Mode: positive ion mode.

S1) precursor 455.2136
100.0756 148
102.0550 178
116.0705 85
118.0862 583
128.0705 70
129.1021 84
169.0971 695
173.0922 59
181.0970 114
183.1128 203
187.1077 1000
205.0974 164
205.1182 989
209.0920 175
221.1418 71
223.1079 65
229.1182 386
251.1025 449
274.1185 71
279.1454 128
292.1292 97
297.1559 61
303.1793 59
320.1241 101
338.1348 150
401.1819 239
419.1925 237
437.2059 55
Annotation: C20H31N4O8+; most likely C20H30N4O8 as [M+H]+. No structure assigned. Estimated probability 0.84. Observed at 130 s.
Fragment ions: 100.0756 C5H10NO+ | 102.0550 C4H8NO2+ | 116.0705 C5H10NO2+ | 118.0862 C5H12NO2+ | 128.0705 C6H10NO2+ | 129.1021 C6H13N2O+ | 169.0971 C8H13N2O2+ | 173.0922 C7H13N2O3+ | 181.0970 C9H13N2O2+ | 183.1128 C9H15N2O2+ | 187.1077 C8H15N2O3+ | 205.0974 C11H13N2O2+ | 205.1182 C8H17N2O4+ | 209.0920 C10H13N2O3+ | 223.1079 C11H15N2O3+ | 229.1182 C10H17N2O4+ | 251.1025 C12H15N2O4+ | 274.1185 C14H16N3O3+ | 292.1292 C14H18N3O4+ | 303.1793 C15H27O6+ | 320.1241 C15H18N3O5+ | 338.1348 C15H20N3O6+ | 401.1819 C20H25N4O5+ (loss of 3 H2O) | 419.1925 C20H27N4O6+ (loss of 2 H2O)

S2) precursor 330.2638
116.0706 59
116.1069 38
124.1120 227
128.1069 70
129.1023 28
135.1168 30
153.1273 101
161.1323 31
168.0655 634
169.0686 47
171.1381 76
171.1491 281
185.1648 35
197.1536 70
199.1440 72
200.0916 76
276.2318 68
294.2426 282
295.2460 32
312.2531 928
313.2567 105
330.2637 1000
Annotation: C18H36NO4+; most likely C18H35NO4 as [M+H]+. No structure assigned. Estimated probability 0.83. Observed at 139 s.
Fragment ions: 116.0706 C5H10NO2+ | 116.1069 C6H14NO+ | 124.1120 C8H14N+ | 128.1069 C7H14NO+ | 153.1273 C10H17O+ | 171.1381 C10H19O2+ | 197.1536 C12H21O2+ | 276.2318 C18H30NO+ (loss of 3 H2O) | 294.2426 C18H32NO2+ (loss of 2 H2O) | 312.2531 C18H34NO3+ (loss of H2O) | 330.2637 C18H36NO4+ (precursor)

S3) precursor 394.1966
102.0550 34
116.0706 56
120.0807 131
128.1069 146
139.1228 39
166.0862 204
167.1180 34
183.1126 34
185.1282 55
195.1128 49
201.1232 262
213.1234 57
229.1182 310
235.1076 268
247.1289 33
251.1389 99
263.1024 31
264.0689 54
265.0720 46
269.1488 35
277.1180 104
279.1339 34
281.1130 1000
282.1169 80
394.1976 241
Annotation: [M+H]+ of C19H27N3O6; probably Glu-Val-Phe, CC(C)C(NC(=O)C(N)CCC(=O)O)C(=O)NC(Cc1ccccc1)C(=O)O or a near isomer. Estimated probability 0.79. Observed at 143 s.
Fragment ions: 116.0706 C5H10NO2+ | 120.0807 C8H10N+ | 128.1069 C7H14NO+ | 166.0862 C9H12NO2+ | 185.1282 C9H17N2O2+ | 195.1128 C10H15N2O2+ | 201.1232 C9H17N2O3+ | 213.1234 C10H17N2O3+ | 229.1182 C10H17N2O4+ | 235.1076 C12H15N2O3+ | 251.1389 C13H19N2O3+ | 265.0720 C13H13O6+ | 277.1180 C14H17N2O4+ | 281.1130 C13H17N2O5+ | 394.1976 C19H28N3O6+ (precursor)

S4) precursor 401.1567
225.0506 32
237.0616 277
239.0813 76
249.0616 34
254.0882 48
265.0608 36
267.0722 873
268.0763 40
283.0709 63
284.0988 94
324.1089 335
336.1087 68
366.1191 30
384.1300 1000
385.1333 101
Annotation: Tentative composition C18H21N6O5+. Estimated probability 0.72. Observed at 148 s.
Fragment ions: 237.0616 C9H9N4O4+ | 239.0813 C14H11N2O2+ | 254.0882 C9H12N5O4+ | 267.0722 C10H11N4O5+ | 283.0709 C15H11N2O4+ | 284.0988 C10H14N5O5+ | 324.1089 C16H14N5O3+ (loss of C2H7NO2) | 336.1087 C17H14N5O3+ (loss of CH7NO2) | 384.1300 C18H18N5O5+ (loss of NH3)

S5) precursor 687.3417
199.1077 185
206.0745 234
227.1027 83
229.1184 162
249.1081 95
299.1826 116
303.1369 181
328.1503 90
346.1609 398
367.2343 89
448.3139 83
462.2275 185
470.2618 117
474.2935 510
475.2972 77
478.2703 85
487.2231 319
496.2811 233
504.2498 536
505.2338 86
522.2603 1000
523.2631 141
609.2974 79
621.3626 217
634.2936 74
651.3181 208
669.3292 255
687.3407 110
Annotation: Losses from the precursor: H2O to 669.3292, 2 H2O to 651.3181. Candidate ion formulas, none certain: C41H49F2N2O3S+ 0.90; C35H51N4O8S+ 0.10. The first would be C41H48F2N2O3S as [M+H]+. Under C41H49F2N2O3S+: main product ions: 669.3292 C41H47F2N2O2S+, 634.2936 C41H42F2NOS+, 621.3626 C41H47F2N2O+, 504.2498 C35H32F2N+, 496.2811 C34H36F2N+, 303.1369 C21H19O2+, 229.1184 C8H19F2N2OS+, 227.1027 C8H17F2N2OS+. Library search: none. Observed at 149 s.

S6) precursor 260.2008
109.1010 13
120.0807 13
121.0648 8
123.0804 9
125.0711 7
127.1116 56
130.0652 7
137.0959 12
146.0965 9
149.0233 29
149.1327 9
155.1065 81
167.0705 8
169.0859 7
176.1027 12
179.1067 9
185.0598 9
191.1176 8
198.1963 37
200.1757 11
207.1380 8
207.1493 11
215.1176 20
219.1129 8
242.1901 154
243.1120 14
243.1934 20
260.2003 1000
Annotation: C17H26NO+; most likely C17H25NO as [M+H]+. No structure assigned. Estimated probability 0.73. Observed at 154 s.
Fragment ions: 109.1010 C8H13+ | 120.0807 C8H10N+ | 121.0648 C8H9O+ | 123.0804 C8H11O+ | 127.1116 C8H15O+ | 130.0652 C9H8N+ | 137.0959 C9H13O+ | 146.0965 C10H12N+ | 149.1327 C11H17+ | 242.1901 C17H24N+ (loss of H2O) | 260.2003 C17H26NO+ (precursor)

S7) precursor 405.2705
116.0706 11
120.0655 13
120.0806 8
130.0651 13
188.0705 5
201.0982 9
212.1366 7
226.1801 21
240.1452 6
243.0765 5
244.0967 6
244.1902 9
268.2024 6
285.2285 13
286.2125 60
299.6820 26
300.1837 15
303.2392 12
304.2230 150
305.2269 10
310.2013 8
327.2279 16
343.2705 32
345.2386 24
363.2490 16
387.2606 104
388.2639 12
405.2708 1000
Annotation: C18H37N4O6+; most likely C18H36N4O6 as [M+H]+. No structure assigned. Estimated probability 0.80. Observed at 155 s.
Fragment ions: 116.0706 C5H10NO2+ | 120.0655 C4H10NO3+ | 120.0806 C8H10N+ | 130.0651 C9H8N+ | 201.0982 C7H13N4O3+ | 226.1801 C13H24NO2+ | 244.1902 C13H26NO3+ | 285.2285 C14H29N4O2+ | 286.2125 C14H28N3O3+ | 303.2392 C14H31N4O3+ | 304.2230 C14H30N3O4+ | 310.2013 C17H28NO4+ (loss of CH9N3O2) | 327.2279 C17H31N2O4+ (loss of CH6N2O2) | 343.2705 C17H35N4O3+ (loss of CH2O3) | 345.2386 C17H33N2O5+ (loss of CH4N2O) | 363.2490 C17H35N2O6+ (loss of CH2N2) | 387.2606 C18H35N4O5+ (loss of H2O) | 405.2708 C18H37N4O6+ (precursor)

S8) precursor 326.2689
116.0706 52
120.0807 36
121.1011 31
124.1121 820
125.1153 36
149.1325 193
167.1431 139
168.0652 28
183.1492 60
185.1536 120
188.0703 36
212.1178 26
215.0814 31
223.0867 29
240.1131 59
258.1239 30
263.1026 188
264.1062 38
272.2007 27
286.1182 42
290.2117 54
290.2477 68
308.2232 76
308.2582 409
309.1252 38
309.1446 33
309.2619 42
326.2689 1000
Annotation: C19H36NO3+; most likely C19H35NO3 as [M+H]+. No structure assigned. Estimated probability 0.82. Observed at 155 s.
Fragment ions: 116.0706 C5H10NO2+ | 120.0807 C8H10N+ | 124.1121 C8H14N+ | 149.1325 C11H17+ | 167.1431 C11H19O+ | 185.1536 C11H21O2+ | 290.2477 C19H32NO+ (loss of 2 H2O) | 308.2582 C19H34NO2+ (loss of H2O) | 326.2689 C19H36NO3+ (precursor)

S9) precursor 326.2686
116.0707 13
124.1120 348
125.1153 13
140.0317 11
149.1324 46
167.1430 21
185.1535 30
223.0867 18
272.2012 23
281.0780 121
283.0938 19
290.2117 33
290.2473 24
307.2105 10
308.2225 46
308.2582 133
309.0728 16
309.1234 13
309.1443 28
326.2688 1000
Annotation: C19H36NO3+; most likely C19H35NO3 as [M+H]+. No structure assigned. Estimated probability 0.82. Observed at 161 s.
Fragment ions: 124.1120 C8H14N+ | 149.1324 C11H17+ | 167.1430 C11H19O+ | 185.1535 C11H21O2+ | 290.2473 C19H32NO+ (loss of 2 H2O) | 308.2582 C19H34NO2+ (loss of H2O) | 326.2688 C19H36NO3+ (precursor)

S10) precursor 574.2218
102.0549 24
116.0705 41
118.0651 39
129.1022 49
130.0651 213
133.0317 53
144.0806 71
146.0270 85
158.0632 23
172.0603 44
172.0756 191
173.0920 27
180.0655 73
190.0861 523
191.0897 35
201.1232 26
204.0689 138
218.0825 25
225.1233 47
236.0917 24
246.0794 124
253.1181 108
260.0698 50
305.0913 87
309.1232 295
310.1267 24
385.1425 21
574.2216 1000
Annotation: Small ions: 173.0920 C7H13N2O3+, 144.0806 C10H10N+, 130.0651 C9H8N+, 118.0651 C8H8N+, 116.0705 C5H10NO2+. Often a marker: 130.0651 (indole methylene); isomers are possible. Candidate ion formulas, none certain: C28H36N3O8S+ 0.08. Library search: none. Observed at 162 s.

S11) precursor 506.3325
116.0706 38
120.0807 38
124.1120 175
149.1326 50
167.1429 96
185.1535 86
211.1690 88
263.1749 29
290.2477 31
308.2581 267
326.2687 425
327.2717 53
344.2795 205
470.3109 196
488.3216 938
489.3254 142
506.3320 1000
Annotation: Losses from the precursor: H2O to 488.3216, 2 H2O to 470.3109, C6H10O5 to 344.2795, C6H12O6 to 326.2687. Small ions: 149.1326 C11H17+, 124.1120 C8H14N+. Candidate ion formulas, none certain: C29H48NO4S+ 0.17. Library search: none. Observed at 162 s.

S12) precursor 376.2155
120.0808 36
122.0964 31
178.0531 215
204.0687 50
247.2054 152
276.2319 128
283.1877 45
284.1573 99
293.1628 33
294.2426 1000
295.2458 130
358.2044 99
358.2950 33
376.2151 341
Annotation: Candidate ion formulas, none certain: C18H34NO5S+ 0.61. The first would be C18H33NO5S as [M+H]+. Under C18H34NO5S+: peaks explained: 358.2044 C18H32NO4S+, 294.2426 C18H32NO2+, 276.2319 C18H30NO+, 247.2054 C17H27O+, 204.0687 C8H14NO3S+, 178.0531 C6H12NO3S+. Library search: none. Observed at 167 s.

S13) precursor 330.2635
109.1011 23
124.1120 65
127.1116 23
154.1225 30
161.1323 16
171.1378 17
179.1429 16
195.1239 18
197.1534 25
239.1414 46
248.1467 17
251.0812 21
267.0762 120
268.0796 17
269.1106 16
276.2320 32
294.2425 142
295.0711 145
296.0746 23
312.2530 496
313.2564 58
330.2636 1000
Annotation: C18H36NO4+; most likely C18H35NO4 as [M+H]+. No structure assigned. Estimated probability 0.76. Observed at 169 s.
Fragment ions: 109.1011 C8H13+ | 124.1120 C8H14N+ | 127.1116 C8H15O+ | 154.1225 C9H16NO+ | 197.1534 C12H21O2+ | 276.2320 C18H30NO+ (loss of 3 H2O) | 294.2425 C18H32NO2+ (loss of 2 H2O) | 312.2530 C18H34NO3+ (loss of H2O) | 330.2636 C18H36NO4+ (precursor)

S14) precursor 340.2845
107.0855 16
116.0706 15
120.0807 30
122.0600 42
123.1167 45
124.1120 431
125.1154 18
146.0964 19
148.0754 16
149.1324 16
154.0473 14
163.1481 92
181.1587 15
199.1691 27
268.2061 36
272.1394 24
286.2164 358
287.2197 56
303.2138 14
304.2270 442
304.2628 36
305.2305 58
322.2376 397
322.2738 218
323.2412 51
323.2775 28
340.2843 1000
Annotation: C20H38NO3+; most likely C20H37NO3 as [M+H]+. No structure assigned. Observed at 170 s.

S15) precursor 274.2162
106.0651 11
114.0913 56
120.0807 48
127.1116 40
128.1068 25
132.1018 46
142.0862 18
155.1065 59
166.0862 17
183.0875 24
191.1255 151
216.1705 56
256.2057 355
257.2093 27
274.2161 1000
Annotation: C18H28NO+; most likely C18H27NO as [M+H]+. No structure assigned. Estimated probability 0.77. Observed at 171 s.
Fragment ions: 114.0913 C6H12NO+ | 120.0807 C8H10N+ | 127.1116 C8H15O+ | 128.1068 C7H14NO+ | 256.2057 C18H26N+ (loss of H2O) | 274.2161 C18H28NO+ (precursor)

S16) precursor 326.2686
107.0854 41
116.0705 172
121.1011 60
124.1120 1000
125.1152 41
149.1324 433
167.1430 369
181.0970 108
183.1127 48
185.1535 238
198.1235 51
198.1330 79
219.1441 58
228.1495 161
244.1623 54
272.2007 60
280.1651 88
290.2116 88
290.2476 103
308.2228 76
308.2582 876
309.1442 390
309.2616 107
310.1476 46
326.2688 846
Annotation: C19H36NO3+; most likely C19H35NO3 as [M+H]+. No structure assigned. Estimated probability 0.83. Observed at 173 s.
Fragment ions: 107.0854 C8H11+ | 116.0705 C5H10NO2+ | 121.1011 C9H13+ | 124.1120 C8H14N+ | 149.1324 C11H17+ | 167.1430 C11H19O+ | 185.1535 C11H21O2+ | 290.2476 C19H32NO+ (loss of 2 H2O) | 308.2582 C19H34NO2+ (loss of H2O) | 326.2688 C19H36NO3+ (precursor)

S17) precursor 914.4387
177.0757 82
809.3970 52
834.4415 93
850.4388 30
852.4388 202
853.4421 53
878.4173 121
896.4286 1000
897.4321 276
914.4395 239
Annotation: Losses from the precursor: H2O to 896.4286, 2 H2O to 878.4173. Formula: undetermined. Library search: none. Observed at 176 s.

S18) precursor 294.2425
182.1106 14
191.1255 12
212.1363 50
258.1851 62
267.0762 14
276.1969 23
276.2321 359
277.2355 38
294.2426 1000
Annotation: Tentative composition C18H32NO2+. Estimated probability 0.89. Observed at 176 s.
Fragment ions: 276.2321 C18H30NO+ (loss of H2O) | 294.2426 C18H32NO2+ (precursor)

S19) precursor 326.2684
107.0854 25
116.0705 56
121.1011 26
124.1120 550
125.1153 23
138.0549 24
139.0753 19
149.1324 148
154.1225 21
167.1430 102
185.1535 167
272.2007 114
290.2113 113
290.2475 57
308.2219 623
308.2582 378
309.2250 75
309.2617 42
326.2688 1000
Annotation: C19H36NO3+; most likely C19H35NO3 as [M+H]+. No structure assigned. Estimated probability 0.85. Observed at 180 s.
Fragment ions: 107.0854 C8H11+ | 116.0705 C5H10NO2+ | 121.1011 C9H13+ | 124.1120 C8H14N+ | 149.1324 C11H17+ | 167.1430 C11H19O+ | 185.1535 C11H21O2+ | 290.2475 C19H32NO+ (loss of 2 H2O) | 308.2582 C19H34NO2+ (loss of H2O) | 326.2688 C19H36NO3+ (precursor)

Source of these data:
Species: Streptomyces sp.
Acquired on: Q Exactive
Study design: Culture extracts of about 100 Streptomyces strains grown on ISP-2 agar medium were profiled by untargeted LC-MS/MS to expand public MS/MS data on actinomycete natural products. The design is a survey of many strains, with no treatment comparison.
This injection: method: C18 reversed phase, positive mode DDA, Q Exactive; extract: methanol; medium: ISP-2 agar; time: 14 days; material: culture extract
Dataset: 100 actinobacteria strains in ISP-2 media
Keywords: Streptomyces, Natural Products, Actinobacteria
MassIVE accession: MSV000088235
